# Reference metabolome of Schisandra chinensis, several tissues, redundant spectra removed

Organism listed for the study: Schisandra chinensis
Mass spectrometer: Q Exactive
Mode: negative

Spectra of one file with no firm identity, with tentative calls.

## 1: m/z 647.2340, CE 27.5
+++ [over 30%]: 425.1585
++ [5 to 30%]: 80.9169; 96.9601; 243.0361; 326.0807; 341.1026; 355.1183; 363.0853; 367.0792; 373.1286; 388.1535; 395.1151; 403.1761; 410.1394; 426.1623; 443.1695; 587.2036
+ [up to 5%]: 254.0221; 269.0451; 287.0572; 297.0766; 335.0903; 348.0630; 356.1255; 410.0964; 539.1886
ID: Composition C32H39O14-; not identified further.

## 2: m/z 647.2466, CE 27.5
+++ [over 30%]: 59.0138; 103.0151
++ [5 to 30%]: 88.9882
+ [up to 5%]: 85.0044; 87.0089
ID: Formula candidates: C31H39N2O13- 0.13. Low-mass fragments fit 59.0138 C2H3O2-.

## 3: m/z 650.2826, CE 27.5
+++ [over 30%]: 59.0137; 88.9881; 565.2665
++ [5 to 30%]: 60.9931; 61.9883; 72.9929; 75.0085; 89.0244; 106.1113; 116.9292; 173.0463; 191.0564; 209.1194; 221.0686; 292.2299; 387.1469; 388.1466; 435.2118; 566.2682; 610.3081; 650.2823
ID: Low-mass fragments fit 173.0463 C7H9O5-, 89.0244 C3H5O3-, 75.0085 C2H3O3-, 72.9929 C2HO3-, 59.0137 C2H3O2-.

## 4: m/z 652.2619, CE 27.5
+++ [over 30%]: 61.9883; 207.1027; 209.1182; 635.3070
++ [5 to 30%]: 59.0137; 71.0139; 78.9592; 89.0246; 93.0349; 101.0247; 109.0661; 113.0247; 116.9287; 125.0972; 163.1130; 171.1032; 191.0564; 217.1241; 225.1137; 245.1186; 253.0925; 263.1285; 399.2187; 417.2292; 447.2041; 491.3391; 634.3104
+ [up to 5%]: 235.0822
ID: Formula candidates: C31H42NO14- 0.77. Assuming C31H42NO14-: assigned ions: 447.2041 C24H31O8-, 417.2292 C24H33O6-, 399.2187 C24H31O5-, 263.1285 C15H19O4-, 253.0925 C9H17O8-, 245.1186 C15H17O3-, 235.0822 C9H15O7-, 225.1137 C12H17O4-, 217.1241 C14H17O2-, 209.1182 C12H17O3-, 207.1027 C12H15O3-, 191.0564 C7H11O6-, 171.1032 C9H15O3-, 163.1130 C11H15O-, 125.0972 C8H13O-, 113.0247 C5H5O3-, 109.0661 C7H9O-, 101.0247 C4H5O3-, 93.0349 C6H5O-, 89.0246 C3H5O3-, 71.0139 C3H3O2-, 59.0137 C2H3O2-.

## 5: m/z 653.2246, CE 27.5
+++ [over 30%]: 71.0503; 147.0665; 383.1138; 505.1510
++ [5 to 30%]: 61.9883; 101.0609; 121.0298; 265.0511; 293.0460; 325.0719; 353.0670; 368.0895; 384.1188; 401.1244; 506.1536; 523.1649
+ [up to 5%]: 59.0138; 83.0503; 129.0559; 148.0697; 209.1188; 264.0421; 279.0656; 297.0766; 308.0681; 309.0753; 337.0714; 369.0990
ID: Low-mass fragments fit 147.0665 C6H11O4-, 101.0609 C5H9O2-, 71.0503 C4H7O-.

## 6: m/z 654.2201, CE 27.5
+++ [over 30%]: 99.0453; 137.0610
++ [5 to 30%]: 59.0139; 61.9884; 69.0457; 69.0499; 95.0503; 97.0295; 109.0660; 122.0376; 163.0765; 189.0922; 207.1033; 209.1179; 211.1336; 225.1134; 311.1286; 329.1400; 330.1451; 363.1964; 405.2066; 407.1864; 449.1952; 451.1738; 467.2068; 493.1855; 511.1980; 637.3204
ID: Low-mass fragments fit 137.0610 C8H9O2-, 109.0660 C7H9O-, 99.0453 C5H7O2-, 97.0295 C5H5O2-, 95.0503 C6H7O-, 69.0457 C3H5N2-, 59.0139 C2H3O2-.

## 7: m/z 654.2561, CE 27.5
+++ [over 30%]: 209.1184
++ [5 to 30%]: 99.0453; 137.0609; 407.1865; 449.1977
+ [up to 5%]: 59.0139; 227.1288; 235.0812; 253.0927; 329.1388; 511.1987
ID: Tentative composition C34H40NO12-. (p = 0.58).
Assigned peaks: 99.0453 = C5H7O2-; 137.0609 = C8H9O2-; 209.1184 = C12H17O3-; 227.1288 = C12H19O4-; 407.1865 = C25H27O5-; 449.1977 = C27H29O6-; 511.1987 = C28H31O9-

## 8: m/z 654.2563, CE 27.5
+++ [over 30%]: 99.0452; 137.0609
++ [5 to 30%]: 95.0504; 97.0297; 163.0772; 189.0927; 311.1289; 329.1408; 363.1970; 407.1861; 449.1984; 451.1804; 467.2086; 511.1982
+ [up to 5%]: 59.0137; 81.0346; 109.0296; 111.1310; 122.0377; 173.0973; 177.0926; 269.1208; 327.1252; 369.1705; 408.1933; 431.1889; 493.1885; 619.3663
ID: Formula candidates: C34H40NO12- 0.76. If right, neutral C34H41NO12, [M-H]-. Assuming C34H40NO12-: assigned ions: 511.1982 C28H31O9-, 493.1885 C28H29O8-, 467.2086 C27H31O7-, 449.1984 C27H29O6-, 407.1861 C25H27O5-, 363.1970 C24H27O3-, 329.1408 C19H21O5-, 311.1289 C19H19O4-, 189.0927 C12H13O2-, 177.0926 C11H13O2-, 173.0973 C12H13O-, 163.0772 C10H11O2-, 137.0609 C8H9O2-, 109.0296 C6H5O2-, 99.0452 C5H7O2-, 97.0297 C5H5O2-, 95.0504 C6H7O-, 81.0346 C5H5O-, 59.0137 C2H3O2-.

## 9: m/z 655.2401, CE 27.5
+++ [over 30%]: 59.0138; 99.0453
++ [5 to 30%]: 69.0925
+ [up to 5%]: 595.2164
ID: Tentative composition C34H39O13-. (p = 0.57).
Assigned peaks: 59.0138 = C2H3O2-; 99.0453 = C5H7O2-

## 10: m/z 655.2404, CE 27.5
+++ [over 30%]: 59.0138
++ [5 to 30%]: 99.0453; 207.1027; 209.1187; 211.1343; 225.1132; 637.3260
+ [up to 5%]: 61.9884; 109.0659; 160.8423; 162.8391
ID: Formula candidates: C34H39O13- 0.74. If right, neutral C34H40O13, [M-H]-. Assuming C34H39O13-: fragment formulas: 225.1132 C12H17O4-, 211.1343 C12H19O3-, 209.1187 C12H17O3-, 207.1027 C12H15O3-, 99.0453 C5H7O2-, 59.0138 C2H3O2-.

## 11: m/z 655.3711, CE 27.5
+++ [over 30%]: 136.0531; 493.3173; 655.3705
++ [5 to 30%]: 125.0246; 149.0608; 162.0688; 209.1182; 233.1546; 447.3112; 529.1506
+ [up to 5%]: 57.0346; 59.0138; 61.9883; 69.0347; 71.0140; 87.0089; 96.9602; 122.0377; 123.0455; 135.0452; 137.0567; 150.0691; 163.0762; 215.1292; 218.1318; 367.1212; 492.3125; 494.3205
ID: Ion C34H55O12-, likely [M-H]- of C34H56O12; structure open. (p = 0.90).
Assigned peaks: 57.0346 = C3H5O-; 59.0138 = C2H3O2-; 69.0347 = C4H5O-; 71.0140 = C3H3O2-; 87.0089 = C3H3O3-; 123.0455 = C7H7O2-; 125.0246 = C6H5O3-; 135.0452 = C8H7O2-; 136.0531 = C8H8O2-•; 149.0608 = C9H9O2-; 162.0688 = C10H10O2-•; 209.1182 = C12H17O3-; 233.1546 = C15H21O2-; 447.3112 = C27H43O5-; 493.3173 = C28H45O7-; 655.3705 = C34H55O12- (precursor)

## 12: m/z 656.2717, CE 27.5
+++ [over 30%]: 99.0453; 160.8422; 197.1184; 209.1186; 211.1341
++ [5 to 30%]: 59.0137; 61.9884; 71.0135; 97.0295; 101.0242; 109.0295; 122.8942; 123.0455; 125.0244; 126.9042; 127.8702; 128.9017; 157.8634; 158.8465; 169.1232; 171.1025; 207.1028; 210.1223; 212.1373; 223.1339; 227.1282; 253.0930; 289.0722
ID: Low-mass fragments fit 171.1025 C9H15O3-, 169.1232 C10H17O2-, 125.0244 C6H5O3-, 123.0455 C7H7O2-, 109.0295 C6H5O2-, 101.0242 C4H5O3-, 99.0453 C5H7O2-, 97.0295 C5H5O2-, 71.0135 C3H3O2-, 59.0137 C2H3O2-.

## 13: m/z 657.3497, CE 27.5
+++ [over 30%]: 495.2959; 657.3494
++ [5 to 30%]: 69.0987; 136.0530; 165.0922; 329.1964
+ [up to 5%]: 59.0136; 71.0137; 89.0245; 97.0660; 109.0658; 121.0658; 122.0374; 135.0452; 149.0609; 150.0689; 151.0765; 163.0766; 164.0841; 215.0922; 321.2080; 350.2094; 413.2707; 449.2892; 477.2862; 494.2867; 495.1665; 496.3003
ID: Ion C33H53O13-, likely [M-H]- of C33H54O13; structure open. (p = 0.86).
Assigned peaks: 59.0136 = C2H3O2-; 71.0137 = C3H3O2-; 89.0245 = C3H5O3-; 97.0660 = C6H9O-; 109.0658 = C7H9O-; 121.0658 = C8H9O-; 135.0452 = C8H7O2-; 136.0530 = C8H8O2-•; 149.0609 = C9H9O2-; 151.0765 = C9H11O2-; 163.0766 = C10H11O2-; 165.0922 = C10H13O2-; 215.0922 = C10H15O5-; 321.2080 = C19H29O4-; 413.2707 = C26H37O4-; 477.2862 = C27H41O7-; 495.2959 = C27H43O8-; 657.3494 = C33H53O13- (precursor)

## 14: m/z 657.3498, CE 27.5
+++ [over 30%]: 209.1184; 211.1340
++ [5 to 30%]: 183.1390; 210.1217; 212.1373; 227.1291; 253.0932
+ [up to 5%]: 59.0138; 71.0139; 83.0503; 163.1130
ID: Ion C33H53O13-, likely [M-H]- of C33H54O13; structure open. (p = 0.73).
Assigned peaks: 59.0138 = C2H3O2-; 83.0503 = C5H7O-; 183.1390 = C11H19O2-; 209.1184 = C12H17O3-; 211.1340 = C12H19O3-; 227.1291 = C12H19O4-; 253.0932 = C9H17O8-

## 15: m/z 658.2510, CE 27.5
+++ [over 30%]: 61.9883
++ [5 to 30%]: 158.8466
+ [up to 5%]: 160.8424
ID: Tentative composition C37H41ClN3O4S-. (p = 0.52)

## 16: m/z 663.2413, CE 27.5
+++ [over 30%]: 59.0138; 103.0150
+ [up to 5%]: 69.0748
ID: Formula candidates: C31H39N2O14- 0.36. Low-mass fragments fit 59.0138 C2H3O2-.

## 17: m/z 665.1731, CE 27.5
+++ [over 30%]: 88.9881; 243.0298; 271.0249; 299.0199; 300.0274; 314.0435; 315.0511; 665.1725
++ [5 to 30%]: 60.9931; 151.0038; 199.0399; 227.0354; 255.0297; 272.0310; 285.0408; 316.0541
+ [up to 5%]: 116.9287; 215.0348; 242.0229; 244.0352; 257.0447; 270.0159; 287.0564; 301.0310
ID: Tentatively COc1cc(-c2oc3cc(O)cc(O)c3c(=O)c2OC2OC(COC3OC(C)C(O)C(O)C3O)C(O)C(O)C2OC(C)=O)ccc1O or a related isomer (C30H34O17, [M-H]-). Likely class: Flavonoids. (p = 0.52).
Structure candidates for C30H34O17 [M-H]-, most likely first: COc1cc(-c2oc3cc(O)cc(O)c3c(=O)c2OC2OC(COC3OC(C)C(O)C(O)C3O)C(O)C(O)C2OC(C)=O)ccc1O 0.13; other 0.87
Assigned peaks: 60.9931 = CHO3-; 88.9881 = C2HO4-; 199.0399 = C12H7O3-; 227.0354 = C13H7O4-; 243.0298 = C13H7O5-; 285.0408 = C15H9O6-; 300.0274 = C15H8O7-•; 314.0435 = C16H10O7-•; 315.0511 = C16H11O7-; 665.1725 = C30H33O17- (precursor)

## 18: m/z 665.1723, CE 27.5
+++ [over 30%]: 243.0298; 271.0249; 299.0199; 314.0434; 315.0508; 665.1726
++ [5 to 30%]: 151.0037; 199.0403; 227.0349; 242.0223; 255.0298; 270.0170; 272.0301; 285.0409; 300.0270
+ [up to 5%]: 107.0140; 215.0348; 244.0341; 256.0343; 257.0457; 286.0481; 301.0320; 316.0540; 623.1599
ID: Tentatively COc1cc(-c2oc3cc(O)cc(O)c3c(=O)c2OC2OC(COC3OC(C)C(O)C(O)C3O)C(O)C(O)C2OC(C)=O)ccc1O or a related isomer (C30H34O17, [M-H]-). Likely class: Flavonoids. (p = 0.52).
Structure candidates for C30H34O17 [M-H]-, most likely first: COc1cc(-c2oc3cc(O)cc(O)c3c(=O)c2OC2OC(COC3OC(C)C(O)C(O)C3O)C(O)C(O)C2OC(C)=O)ccc1O 0.13; other 0.87
Assigned peaks: 199.0403 = C12H7O3-; 215.0348 = C12H7O4-; 227.0349 = C13H7O4-; 243.0298 = C13H7O5-; 257.0457 = C14H9O5-; 285.0409 = C15H9O6-; 314.0434 = C16H10O7-•; 315.0508 = C16H11O7-; 665.1726 = C30H33O17- (precursor)

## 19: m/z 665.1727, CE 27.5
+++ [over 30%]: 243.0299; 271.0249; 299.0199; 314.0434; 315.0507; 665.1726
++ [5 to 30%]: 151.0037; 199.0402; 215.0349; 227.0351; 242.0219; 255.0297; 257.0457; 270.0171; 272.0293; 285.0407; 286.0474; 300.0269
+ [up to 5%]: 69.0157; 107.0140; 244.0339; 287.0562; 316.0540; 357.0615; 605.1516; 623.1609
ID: Tentatively COc1cc(-c2oc3cc(O)cc(O)c3c(=O)c2OC2OC(COC3OC(C)C(O)C(O)C3O)C(O)C(O)C2OC(C)=O)ccc1O or a related isomer (C30H34O17, [M-H]-). Likely class: Flavonoids. (p = 0.52).
Structure candidates for C30H34O17 [M-H]-, most likely first: COc1cc(-c2oc3cc(O)cc(O)c3c(=O)c2OC2OC(COC3OC(C)C(O)C(O)C3O)C(O)C(O)C2OC(C)=O)ccc1O 0.13; other 0.87
Assigned peaks: 199.0402 = C12H7O3-; 215.0349 = C12H7O4-; 227.0351 = C13H7O4-; 243.0299 = C13H7O5-; 257.0457 = C14H9O5-; 285.0407 = C15H9O6-; 314.0434 = C16H10O7-•; 315.0507 = C16H11O7-; 623.1609 = C28H31O16- (loss of C2H2O); 665.1726 = C30H33O17- (precursor)
